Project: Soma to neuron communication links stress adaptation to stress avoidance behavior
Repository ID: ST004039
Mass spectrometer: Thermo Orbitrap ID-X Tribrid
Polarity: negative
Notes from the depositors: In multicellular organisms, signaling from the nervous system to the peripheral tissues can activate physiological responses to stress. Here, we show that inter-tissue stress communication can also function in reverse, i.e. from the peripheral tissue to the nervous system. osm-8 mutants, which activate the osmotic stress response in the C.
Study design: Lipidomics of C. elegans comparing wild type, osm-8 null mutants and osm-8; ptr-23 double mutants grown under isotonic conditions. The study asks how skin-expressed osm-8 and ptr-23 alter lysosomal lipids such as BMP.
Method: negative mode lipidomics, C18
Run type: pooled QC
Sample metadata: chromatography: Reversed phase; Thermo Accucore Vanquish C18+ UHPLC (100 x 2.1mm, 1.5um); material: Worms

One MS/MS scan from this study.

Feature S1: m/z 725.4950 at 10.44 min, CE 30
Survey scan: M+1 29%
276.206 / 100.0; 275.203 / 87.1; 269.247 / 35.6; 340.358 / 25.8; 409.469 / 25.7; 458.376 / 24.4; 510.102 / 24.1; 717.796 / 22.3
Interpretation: Composition C40H71NO8P-; not identified further. What was isolated is the M+1 isotope of that ion.
